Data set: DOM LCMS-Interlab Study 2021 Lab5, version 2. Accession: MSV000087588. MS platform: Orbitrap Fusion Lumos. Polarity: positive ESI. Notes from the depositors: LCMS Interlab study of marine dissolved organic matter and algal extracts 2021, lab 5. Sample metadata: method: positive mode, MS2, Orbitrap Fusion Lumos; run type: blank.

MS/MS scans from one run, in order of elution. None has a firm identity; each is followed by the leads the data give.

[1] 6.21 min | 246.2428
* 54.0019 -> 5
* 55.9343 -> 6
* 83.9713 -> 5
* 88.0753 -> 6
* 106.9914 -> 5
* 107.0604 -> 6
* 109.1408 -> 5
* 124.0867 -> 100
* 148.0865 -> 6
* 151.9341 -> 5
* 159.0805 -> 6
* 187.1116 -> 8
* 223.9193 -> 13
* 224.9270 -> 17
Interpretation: Ion formula probably C14H32NO2+. Some main peaks are unassigned, so the spectrum may be mixed.

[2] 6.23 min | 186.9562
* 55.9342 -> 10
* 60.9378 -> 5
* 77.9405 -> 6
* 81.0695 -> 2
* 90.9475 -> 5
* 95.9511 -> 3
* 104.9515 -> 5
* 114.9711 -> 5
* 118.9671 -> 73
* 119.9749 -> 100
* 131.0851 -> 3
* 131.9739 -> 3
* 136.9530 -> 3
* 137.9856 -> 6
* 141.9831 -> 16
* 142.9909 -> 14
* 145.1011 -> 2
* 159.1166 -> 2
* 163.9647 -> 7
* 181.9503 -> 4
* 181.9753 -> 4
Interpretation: Likely inorganic or metal-containing ion. (p = 0.80)

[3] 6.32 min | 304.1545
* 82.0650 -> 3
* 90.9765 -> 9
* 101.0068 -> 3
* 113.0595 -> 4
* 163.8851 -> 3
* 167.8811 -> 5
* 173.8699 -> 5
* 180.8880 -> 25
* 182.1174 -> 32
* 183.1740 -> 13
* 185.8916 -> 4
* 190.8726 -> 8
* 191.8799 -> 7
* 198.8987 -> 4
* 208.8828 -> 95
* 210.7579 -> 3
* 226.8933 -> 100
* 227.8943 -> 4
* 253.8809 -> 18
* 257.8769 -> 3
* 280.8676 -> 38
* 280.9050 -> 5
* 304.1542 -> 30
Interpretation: Ion formula probably C17H22NO4+. This ion alone may not settle the call. Some main peaks are unassigned, so the spectrum may be mixed.

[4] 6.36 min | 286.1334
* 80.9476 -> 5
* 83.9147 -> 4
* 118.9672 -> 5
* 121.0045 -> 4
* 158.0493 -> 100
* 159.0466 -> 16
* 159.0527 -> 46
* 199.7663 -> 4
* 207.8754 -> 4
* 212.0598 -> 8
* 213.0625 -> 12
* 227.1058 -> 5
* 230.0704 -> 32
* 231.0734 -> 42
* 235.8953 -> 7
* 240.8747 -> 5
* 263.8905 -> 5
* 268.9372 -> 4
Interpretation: Ion formula probably C11H20N5O2S+. (p = 0.51).
Peak formulas, by exact mass: m/z 230.0704 C7H12N5O2S+; m/z 212.0598 C7H10N5OS+; m/z 159.0466 C7H11O2S+

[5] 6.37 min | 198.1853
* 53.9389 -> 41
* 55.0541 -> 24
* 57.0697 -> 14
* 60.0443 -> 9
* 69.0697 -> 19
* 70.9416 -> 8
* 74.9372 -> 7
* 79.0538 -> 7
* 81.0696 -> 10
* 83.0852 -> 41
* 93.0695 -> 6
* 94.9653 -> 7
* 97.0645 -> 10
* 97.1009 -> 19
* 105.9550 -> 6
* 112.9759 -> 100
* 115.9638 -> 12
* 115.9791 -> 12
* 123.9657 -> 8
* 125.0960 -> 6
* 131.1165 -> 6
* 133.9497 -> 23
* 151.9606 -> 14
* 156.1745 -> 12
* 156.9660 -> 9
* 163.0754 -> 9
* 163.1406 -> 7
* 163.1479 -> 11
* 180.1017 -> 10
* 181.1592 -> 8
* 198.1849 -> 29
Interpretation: Ion C12H24NO+, likely [M+H]+ of C12H23NO; structure open.

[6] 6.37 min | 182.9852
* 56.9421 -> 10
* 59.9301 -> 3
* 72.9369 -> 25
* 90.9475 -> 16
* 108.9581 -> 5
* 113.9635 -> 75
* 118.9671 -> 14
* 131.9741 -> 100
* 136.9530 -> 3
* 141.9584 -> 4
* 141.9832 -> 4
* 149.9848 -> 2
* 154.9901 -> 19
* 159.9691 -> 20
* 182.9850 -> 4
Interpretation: Likely inorganic or metal-containing ion. (p = 0.80)

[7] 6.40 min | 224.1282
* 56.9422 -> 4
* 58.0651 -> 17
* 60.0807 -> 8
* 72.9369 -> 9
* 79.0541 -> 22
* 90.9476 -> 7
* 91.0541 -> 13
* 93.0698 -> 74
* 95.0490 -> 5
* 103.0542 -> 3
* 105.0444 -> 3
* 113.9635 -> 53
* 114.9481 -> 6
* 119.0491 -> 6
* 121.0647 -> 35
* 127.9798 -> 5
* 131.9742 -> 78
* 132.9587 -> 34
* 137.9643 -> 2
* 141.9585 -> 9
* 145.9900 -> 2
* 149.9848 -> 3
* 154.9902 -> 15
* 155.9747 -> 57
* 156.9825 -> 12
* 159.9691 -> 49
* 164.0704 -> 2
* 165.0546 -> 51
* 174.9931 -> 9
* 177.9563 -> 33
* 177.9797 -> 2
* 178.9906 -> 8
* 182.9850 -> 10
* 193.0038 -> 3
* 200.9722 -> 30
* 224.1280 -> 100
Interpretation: Ion formula probably C12H18NO3+. Some main peaks are unassigned, so the spectrum may be mixed.

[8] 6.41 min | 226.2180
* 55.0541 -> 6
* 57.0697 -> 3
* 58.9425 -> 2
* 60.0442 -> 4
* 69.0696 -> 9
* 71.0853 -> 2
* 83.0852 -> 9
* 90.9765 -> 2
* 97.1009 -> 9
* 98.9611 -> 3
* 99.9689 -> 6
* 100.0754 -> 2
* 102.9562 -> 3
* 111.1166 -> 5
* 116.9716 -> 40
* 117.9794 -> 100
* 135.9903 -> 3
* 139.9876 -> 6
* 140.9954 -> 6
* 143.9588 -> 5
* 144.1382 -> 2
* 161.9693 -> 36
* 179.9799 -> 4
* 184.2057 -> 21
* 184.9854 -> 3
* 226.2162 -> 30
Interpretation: By mass alone: 111.1166 C8H15+, 97.1009 C7H13+, 83.0852 C6H11+, 69.0696 C5H9+, 55.0541 C4H7+. No confident formula. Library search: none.

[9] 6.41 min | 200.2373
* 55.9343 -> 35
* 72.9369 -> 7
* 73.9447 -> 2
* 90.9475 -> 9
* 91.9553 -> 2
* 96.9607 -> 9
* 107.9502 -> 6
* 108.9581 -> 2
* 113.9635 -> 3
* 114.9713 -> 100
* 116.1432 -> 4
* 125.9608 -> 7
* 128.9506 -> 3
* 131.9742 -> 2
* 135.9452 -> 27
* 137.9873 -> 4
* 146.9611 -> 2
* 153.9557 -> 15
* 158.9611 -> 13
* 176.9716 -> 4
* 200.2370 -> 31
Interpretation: Ion formula probably C13H30N+. This spectrum alone may not be enough to confirm it. Some main peaks are unassigned, so the spectrum may be mixed.

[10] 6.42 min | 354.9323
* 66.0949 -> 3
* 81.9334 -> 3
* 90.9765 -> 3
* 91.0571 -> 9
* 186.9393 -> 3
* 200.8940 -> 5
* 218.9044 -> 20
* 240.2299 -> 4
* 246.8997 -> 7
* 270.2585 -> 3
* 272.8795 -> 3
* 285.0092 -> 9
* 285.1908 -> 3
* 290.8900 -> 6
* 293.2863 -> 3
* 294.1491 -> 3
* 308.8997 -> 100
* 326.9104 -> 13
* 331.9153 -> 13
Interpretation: Likely inorganic or metal-containing ion. (p = 0.80)

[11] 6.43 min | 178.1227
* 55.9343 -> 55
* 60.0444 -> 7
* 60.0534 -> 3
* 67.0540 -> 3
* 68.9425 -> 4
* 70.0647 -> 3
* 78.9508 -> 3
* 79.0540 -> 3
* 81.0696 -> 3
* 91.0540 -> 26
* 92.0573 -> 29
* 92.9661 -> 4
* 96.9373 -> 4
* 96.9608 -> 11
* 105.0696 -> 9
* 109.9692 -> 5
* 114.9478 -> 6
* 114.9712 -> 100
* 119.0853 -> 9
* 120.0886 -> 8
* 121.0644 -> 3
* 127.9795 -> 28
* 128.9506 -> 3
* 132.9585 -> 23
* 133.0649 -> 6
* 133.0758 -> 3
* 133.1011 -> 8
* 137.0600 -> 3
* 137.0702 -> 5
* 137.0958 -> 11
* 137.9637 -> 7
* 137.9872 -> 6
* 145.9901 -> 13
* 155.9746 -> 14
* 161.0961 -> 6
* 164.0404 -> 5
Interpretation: Ion formula C11H16NO+; adduct and structure open. This scan alone may not settle the call. Some main peaks are unassigned, so the spectrum may be mixed.

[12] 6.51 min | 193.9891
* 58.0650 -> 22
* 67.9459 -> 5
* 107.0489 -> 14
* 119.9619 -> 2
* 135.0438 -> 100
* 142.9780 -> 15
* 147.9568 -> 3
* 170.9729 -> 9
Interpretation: Probably not a sample metabolite as such: calcium adduct ion, CaC4H9NO3Cl+. (p = 0.58)

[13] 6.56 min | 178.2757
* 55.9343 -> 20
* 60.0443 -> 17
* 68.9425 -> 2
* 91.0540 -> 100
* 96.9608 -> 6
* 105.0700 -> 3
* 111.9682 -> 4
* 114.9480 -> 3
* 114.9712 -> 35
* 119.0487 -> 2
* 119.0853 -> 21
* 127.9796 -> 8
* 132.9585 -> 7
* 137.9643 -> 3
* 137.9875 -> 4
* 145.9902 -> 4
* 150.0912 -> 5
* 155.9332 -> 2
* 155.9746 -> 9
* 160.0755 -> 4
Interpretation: No confident formula. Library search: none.

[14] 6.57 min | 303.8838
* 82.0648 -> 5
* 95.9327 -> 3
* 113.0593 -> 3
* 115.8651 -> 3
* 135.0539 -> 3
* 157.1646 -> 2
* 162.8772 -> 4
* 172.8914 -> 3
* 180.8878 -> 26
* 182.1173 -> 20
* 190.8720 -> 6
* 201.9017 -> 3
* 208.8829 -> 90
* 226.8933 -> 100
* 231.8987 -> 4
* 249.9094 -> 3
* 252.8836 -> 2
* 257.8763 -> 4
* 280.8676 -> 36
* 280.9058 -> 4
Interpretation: Likely inorganic or metal-containing ion. (p = 0.80)

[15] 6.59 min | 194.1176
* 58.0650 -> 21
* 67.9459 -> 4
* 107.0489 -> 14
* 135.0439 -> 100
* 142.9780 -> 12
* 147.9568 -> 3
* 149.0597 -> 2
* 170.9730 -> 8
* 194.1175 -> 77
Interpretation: Ion C11H16NO2+, likely [M]+ of C11H16NO2; structure open. (p = 0.86).
Candidates for C11H16NO2 [M]+, with the chance of each: (4-carboxyphenyl)methyl-trimethylazanium, C[N+](C)(C)Cc1ccc(C(=O)O)cc1 (0.57); (3-carboxyphenyl)methyl-trimethylazanium, C[N+](C)(C)Cc1cccc(C(=O)O)c1 (0.06); something else (0.37)
Peak formulas, by exact mass: m/z 194.1175 C11H16NO2+ (precursor); m/z 135.0439 C8H7O2+; m/z 107.0489 C7H7O+; m/z 58.0650 C3H8N+

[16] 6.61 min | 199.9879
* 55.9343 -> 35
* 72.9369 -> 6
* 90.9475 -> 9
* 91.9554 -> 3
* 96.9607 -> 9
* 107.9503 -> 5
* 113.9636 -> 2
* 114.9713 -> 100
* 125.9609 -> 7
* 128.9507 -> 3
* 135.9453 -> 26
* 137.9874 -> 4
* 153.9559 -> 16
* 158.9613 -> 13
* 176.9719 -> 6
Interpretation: Likely inorganic or metal-containing ion. (p = 0.80)
